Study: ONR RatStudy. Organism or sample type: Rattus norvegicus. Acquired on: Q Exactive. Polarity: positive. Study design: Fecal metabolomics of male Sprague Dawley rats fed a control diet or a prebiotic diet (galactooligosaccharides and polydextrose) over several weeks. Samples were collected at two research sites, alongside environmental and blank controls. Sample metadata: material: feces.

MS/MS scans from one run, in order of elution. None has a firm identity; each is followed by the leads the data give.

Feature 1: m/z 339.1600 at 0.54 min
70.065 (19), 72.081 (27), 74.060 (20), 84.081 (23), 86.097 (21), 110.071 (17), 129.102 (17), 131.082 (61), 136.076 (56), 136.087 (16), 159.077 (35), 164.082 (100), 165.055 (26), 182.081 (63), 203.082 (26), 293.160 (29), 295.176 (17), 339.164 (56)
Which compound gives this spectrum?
Low-mass fragments fit 86.097 C5H12N+, 84.081 C5H10N+, 74.060 C3H8NO+, 72.081 C4H10N+, 70.065 C4H8N+. No formula scored well. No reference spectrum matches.

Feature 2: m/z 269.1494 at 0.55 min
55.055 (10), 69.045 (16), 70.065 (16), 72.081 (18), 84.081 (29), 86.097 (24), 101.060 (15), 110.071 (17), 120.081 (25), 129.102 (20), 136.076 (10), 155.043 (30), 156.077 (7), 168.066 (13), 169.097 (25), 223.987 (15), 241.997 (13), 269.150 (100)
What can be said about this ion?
Ion formula probably C13H21N2O4+. This ion alone may not settle the call.
Peak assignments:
  269.150 C13H21N2O4+ precursor
  169.097 C8H13N2O2+
  168.066 C8H10NO3+
  136.076 C8H10NO+
  129.102 C6H13N2O+
  120.081 C8H10N+
  101.060 C5H9O2+
  86.097 C5H12N+
  84.081 C5H10N+
  72.081 C4H10N+
  70.065 C4H8N+
  69.045 C3H5N2+
  55.055 C4H7+

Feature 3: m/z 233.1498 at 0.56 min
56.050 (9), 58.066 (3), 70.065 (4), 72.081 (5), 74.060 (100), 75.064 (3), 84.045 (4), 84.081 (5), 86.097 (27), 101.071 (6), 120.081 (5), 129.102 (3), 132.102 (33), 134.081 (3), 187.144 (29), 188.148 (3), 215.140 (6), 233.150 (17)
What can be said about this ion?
Ion C10H21N2O4+, likely [M+H]+ of C10H20N2O4; structure open.
Ranked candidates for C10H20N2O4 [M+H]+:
  Threonylleucine, CC(C)CC(NC(=O)C(N)C(C)O)C(=O)O (30%)
  Thr-Ile, CCC(C)C(NC(=O)C(N)C(C)O)C(=O)O (10%)
  none of these (60%)
Peak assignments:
  233.150 C10H21N2O4+ precursor
  215.140 C10H19N2O3+ (loss of H2O)
  187.144 C9H19N2O2+ (loss of CH2O2)
  132.102 C6H14NO2+
  120.081 C8H10N+
  101.071 C4H9N2O+
  86.097 C5H12N+
  84.081 C5H10N+
  74.060 C3H8NO+
  72.081 C4H10N+
  56.050 C3H6N+

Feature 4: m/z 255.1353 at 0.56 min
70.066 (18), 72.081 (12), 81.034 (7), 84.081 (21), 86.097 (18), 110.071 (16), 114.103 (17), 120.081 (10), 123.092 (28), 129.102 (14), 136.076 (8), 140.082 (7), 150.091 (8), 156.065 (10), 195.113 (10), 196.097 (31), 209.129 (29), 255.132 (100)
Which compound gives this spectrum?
Ion formula probably C12H19N2O4+. This scan alone may not settle the call.
Peak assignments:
  255.132 C12H19N2O4+ precursor
  209.129 C11H17N2O2+ (loss of CH2O2)
  196.097 C10H14NO3+ (loss of C2H5NO)
  195.113 C10H15N2O2+ (loss of C2H4O2)
  156.065 C7H10NO3+ (loss of C5H9NO)
  150.091 C9H12NO+
  136.076 C8H10NO+
  129.102 C6H13N2O+
  123.092 C7H11N2+
  120.081 C8H10N+
  86.097 C5H12N+
  84.081 C5H10N+
  81.034 C5H5O+
  72.081 C4H10N+
  70.066 C4H8N+

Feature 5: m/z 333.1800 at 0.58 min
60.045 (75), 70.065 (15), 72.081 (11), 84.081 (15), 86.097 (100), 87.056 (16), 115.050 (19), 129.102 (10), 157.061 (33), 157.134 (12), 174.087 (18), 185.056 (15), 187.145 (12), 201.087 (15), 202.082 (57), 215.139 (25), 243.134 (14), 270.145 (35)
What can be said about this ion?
Ion formula probably C18H25N2O4+. This spectrum alone may not be enough to confirm it.
Ranked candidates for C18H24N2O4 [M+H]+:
  Isoxaben, CCC(C)(CC)c1cc(NC(=O)c2c(OC)cccc2OC)on1 (42%)
  none of these (58%)
Peak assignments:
  243.134 C11H19N2O4+ (loss of C7H6)
  215.139 C10H19N2O3+
  201.087 C8H13N2O4+
  187.145 C9H19N2O2+
  185.056 C7H9N2O4+
  157.134 C8H17N2O+
  157.061 C6H9N2O3+
  129.102 C6H13N2O+
  115.050 C4H7N2O2+
  87.056 C3H7N2O+
  86.097 C5H12N+
  84.081 C5H10N+
  72.081 C4H10N+
  70.065 C4H8N+
  60.045 C2H6NO+

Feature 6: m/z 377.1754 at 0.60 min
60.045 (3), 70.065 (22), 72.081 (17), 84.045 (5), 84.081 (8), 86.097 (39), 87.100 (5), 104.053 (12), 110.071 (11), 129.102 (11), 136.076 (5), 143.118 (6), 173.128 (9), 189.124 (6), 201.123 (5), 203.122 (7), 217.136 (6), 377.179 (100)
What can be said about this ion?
Low-mass fragments fit 86.097 C5H12N+, 84.081 C5H10N+, 84.045 C4H6NO+, 72.081 C4H10N+, 70.065 C4H8N+, 60.045 C2H6NO+. No formula scored well. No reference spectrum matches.

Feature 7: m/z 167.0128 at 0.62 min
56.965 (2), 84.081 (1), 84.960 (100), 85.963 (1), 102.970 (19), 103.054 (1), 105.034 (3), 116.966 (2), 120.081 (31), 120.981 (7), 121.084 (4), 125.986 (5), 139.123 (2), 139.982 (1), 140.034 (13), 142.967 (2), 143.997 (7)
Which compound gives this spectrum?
Probably not a sample metabolite as such: calcium adduct ion, CaC5H7N2O2+.

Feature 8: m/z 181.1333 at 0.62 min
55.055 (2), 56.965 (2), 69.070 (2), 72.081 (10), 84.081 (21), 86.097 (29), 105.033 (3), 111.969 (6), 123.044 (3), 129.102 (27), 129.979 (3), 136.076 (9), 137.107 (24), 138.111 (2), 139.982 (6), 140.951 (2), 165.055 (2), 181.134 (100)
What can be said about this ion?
Ion formula probably C10H17N2O+. This scan alone may not settle the call.
Peak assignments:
  181.134 C10H17N2O+ precursor
  137.107 C8H13N2+ (loss of C2H4O)
  136.076 C8H10NO+ (loss of C2H7N)
  129.102 C6H13N2O+ (loss of C4H4)
  86.097 C5H12N+ (loss of C5H5NO)
  84.081 C5H10N+ (loss of C5H7NO)
  72.081 C4H10N+
  69.070 C5H9+
  55.055 C4H7+

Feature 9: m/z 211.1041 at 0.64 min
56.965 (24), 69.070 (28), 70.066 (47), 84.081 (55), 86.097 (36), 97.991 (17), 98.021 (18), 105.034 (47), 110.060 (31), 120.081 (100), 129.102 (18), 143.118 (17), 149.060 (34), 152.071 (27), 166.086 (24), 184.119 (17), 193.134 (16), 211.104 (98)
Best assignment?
Ion formula probably C8H16N2NaO3+.
Peak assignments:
  211.104 C8H16N2NaO3+ precursor
  152.071 C8H10NO2+ (loss of H6NNaO)
  143.118 C7H15N2O+ (loss of CHNaO2)
  129.102 C6H13N2O+ (loss of C2H3NaO2)
  120.081 C8H10N+ (loss of H6NNaO3)
  110.060 C6H8NO+
  105.034 C7H5O+
  98.021 C2H5NNaO2+
  86.097 C5H12N+
  84.081 C5H10N+
  70.066 C4H8N+
  69.070 C5H9+

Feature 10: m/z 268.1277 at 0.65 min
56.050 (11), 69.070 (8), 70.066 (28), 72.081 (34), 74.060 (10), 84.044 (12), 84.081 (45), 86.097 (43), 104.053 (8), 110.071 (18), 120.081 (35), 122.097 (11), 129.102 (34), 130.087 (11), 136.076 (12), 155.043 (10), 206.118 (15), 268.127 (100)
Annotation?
Ion C10H19N3NaO4+, likely [M+Na]+ of C10H19N3O4; structure open. This ion alone may not settle the call.
Peak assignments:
  268.127 C10H19N3NaO4+ precursor
  155.043 C4H8N2NaO3+
  136.076 C8H10NO+
  130.087 C6H12NO2+
  129.102 C6H13N2O+
  122.097 C8H12N+
  120.081 C8H10N+
  110.071 C5H8N3+
  86.097 C5H12N+
  84.081 C5H10N+
  84.044 C4H6NO+
  74.060 C3H8NO+
  72.081 C4H10N+
  70.066 C4H8N+
  69.070 C5H9+
  56.050 C3H6N+

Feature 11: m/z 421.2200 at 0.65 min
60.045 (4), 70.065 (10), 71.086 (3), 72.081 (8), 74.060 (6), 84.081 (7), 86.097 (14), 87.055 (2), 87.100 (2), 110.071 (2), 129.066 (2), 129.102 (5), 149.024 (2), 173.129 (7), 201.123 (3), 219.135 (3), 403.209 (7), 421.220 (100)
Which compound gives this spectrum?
Mass differences fit H2O to 403.209. Low-mass fragments fit 87.055 C3H7N2O+, 86.097 C5H12N+, 84.081 C5H10N+, 74.060 C3H8NO+, 72.081 C4H10N+, 71.086 C5H11+, 70.065 C4H8N+, 60.045 C2H6NO+. Tentative formulas, best first: C19H29N6O5+, score 0.35; C18H33N2O9+, score 0.10. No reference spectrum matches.

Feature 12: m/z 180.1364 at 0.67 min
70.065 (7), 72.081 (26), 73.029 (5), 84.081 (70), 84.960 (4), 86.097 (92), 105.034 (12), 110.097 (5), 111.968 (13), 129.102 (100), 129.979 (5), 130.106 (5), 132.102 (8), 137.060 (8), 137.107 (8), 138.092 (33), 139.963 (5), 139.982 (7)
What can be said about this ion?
Low-mass fragments fit 137.107 C8H13N2+, 110.097 C7H12N+, 86.097 C5H12N+, 84.081 C5H10N+, 72.081 C4H10N+, 70.065 C4H8N+. No formula scored well. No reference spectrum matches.

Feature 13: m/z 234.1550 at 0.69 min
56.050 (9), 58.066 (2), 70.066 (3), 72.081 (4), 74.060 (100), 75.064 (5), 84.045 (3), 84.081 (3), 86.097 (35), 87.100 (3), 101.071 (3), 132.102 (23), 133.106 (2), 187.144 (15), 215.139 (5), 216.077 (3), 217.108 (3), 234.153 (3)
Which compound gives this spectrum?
No formula scored well. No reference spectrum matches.

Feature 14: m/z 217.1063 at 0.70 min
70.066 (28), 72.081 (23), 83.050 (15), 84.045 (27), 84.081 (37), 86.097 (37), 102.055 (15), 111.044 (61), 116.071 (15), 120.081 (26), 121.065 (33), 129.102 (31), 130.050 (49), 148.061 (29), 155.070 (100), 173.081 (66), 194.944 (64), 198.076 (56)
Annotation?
Low-mass fragments fit 120.081 C8H10N+, 86.097 C5H12N+, 84.081 C5H10N+, 84.045 C4H6NO+, 72.081 C4H10N+, 70.066 C4H8N+. No formula scored well. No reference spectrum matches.

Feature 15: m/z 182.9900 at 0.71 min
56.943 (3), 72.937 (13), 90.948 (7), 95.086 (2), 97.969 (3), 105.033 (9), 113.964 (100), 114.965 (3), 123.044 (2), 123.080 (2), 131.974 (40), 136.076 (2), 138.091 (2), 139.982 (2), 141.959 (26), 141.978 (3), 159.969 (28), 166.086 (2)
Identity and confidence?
Likely inorganic or metal-containing ion.

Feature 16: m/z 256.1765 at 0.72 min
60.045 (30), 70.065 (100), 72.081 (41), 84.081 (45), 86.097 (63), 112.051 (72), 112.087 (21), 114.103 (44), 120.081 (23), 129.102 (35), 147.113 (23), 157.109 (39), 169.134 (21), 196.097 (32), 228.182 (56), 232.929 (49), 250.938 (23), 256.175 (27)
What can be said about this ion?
Ion formula probably C10H26NO6+. This spectrum alone may not be enough to confirm it.

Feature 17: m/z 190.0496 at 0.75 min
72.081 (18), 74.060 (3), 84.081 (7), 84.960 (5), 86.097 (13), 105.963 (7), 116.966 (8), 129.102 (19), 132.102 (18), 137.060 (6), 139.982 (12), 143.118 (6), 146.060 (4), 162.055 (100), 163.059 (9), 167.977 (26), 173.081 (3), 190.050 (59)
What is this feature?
Ion C10H8NO3+, likely [M+H]+ of C10H7NO3; structure open.

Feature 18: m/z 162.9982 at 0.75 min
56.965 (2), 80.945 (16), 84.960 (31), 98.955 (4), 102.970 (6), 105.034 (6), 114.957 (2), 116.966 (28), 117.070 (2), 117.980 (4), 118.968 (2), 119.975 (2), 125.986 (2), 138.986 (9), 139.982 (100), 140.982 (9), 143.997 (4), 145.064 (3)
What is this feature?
Likely inorganic or metal-containing ion. This scan alone may not settle the call.

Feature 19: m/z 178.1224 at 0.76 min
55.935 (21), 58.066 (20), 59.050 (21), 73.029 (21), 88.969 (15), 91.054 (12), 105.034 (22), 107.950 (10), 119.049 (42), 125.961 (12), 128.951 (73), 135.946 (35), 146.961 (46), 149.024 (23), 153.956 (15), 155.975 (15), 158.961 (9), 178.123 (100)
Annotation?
Ion formula C11H16NO+; adduct and structure open. Some main peaks are unassigned, so the spectrum may be mixed.

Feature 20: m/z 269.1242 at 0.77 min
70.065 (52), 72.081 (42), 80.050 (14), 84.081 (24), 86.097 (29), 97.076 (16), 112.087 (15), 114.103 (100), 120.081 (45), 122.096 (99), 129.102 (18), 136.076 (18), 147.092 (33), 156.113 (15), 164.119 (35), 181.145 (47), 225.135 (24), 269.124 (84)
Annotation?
Mass differences fit CO2 to 225.135. Low-mass fragments fit 147.092 C9H11N2+, 122.096 C8H12N+, 120.081 C8H10N+, 97.076 C5H9N2+, 86.097 C5H12N+, 84.081 C5H10N+, 80.050 C5H6N+, 72.081 C4H10N+, 70.065 C4H8N+. Tentative formulas, best first: C11H17N4O4+, score 0.37. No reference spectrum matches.

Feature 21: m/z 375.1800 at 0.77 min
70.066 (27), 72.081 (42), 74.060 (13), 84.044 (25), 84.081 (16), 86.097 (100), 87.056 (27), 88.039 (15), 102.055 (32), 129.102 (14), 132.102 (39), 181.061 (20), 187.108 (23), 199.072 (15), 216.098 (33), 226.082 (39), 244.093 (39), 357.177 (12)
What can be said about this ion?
Low-mass fragments fit 102.055 C4H8NO2+, 88.039 C3H6NO2+, 87.056 C3H7N2O+, 86.097 C5H12N+, 84.081 C5H10N+, 84.044 C4H6NO+, 74.060 C3H8NO+, 72.081 C4H10N+, 70.066 C4H8N+. No formula scored well. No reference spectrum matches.

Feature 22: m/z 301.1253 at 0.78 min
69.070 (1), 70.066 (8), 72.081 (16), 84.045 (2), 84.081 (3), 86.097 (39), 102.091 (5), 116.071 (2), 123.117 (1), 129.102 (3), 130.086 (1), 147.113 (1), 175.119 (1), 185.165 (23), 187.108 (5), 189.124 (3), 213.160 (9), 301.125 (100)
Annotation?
Low-mass fragments fit 116.071 C5H10NO2+, 86.097 C5H12N+, 84.081 C5H10N+, 84.045 C4H6NO+, 72.081 C4H10N+, 70.066 C4H8N+. No formula scored well. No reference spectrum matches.

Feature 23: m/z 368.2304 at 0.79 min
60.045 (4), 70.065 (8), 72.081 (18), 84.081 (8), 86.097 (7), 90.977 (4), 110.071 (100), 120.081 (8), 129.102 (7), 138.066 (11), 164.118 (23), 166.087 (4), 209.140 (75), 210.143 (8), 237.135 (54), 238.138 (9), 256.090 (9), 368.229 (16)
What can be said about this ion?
Ion C17H30N5O4+, likely [M+H]+ of C17H29N5O4; structure open.
Ranked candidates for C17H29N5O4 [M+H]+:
  CCC(C)C(NC(=O)C(NC(=O)C(N)Cc1cnc[nH]1)C(C)C)C(=O)O (17%)
  CC(C)CC(NC(=O)C(NC(=O)C(N)Cc1cnc[nH]1)C(C)C)C(=O)O (6%)
  none of these (77%)
Peak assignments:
  368.229 C17H30N5O4+ precursor
  237.135 C11H17N4O2+
  209.140 C10H17N4O+
  164.118 C9H14N3+
  138.066 C6H8N3O+
  129.102 C6H13N2O+
  120.081 C8H10N+
  110.071 C5H8N3+
  86.097 C5H12N+
  84.081 C5H10N+
  72.081 C4H10N+
  70.065 C4H8N+

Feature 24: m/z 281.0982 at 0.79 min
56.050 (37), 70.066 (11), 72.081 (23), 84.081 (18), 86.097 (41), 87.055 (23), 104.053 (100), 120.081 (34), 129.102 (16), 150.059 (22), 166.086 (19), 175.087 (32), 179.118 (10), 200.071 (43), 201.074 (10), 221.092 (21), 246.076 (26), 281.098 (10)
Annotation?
Likely H-met-met-oh, CSCCC(N)C(=O)NC(CCSC)C(=O)O or a close isomer (C10H20N2O3S2, [M+H]+).
Ranked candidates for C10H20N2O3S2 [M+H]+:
  H-met-met-oh, CSCCC(N)C(=O)NC(CCSC)C(=O)O (75%)
  none of these (25%)
Peak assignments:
  281.098 C10H21N2O3S2+ precursor
  179.118 C10H15N2O+
  166.086 C9H12NO2+
  150.059 C5H12NO2S+
  129.102 C6H13N2O+
  120.081 C8H10N+
  104.053 C4H10NS+
  87.055 C3H7N2O+
  86.097 C5H12N+
  84.081 C5H10N+
  72.081 C4H10N+
  70.066 C4H8N+
  56.050 C3H6N+

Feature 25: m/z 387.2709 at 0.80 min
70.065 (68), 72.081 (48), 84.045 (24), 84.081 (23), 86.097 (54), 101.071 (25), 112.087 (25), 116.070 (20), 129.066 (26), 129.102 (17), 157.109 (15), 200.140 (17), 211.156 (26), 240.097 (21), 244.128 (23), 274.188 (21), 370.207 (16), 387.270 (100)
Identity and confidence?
[M+H]+ of C17H34N6O4; a weak lead is isoleucylvalylarginine, CCC(C)C(N)C(=O)NC(C(=O)NC(CCCN=C(N)N)C(=O)O)C(C)C or something close to it.
Peak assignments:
  387.270 C17H35N6O4+ precursor
  274.188 C11H24N5O3+
  244.128 C10H18N3O4+
  211.156 C10H19N4O+
  200.140 C9H18N3O2+
  157.109 C6H13N4O+
  129.102 C6H13N2O+
  129.066 C5H9N2O2+
  116.070 C5H10NO2+
  112.087 C5H10N3+
  101.071 C4H9N2O+
  86.097 C5H12N+
  84.081 C5H10N+
  84.045 C4H6NO+
  72.081 C4H10N+
  70.065 C4H8N+
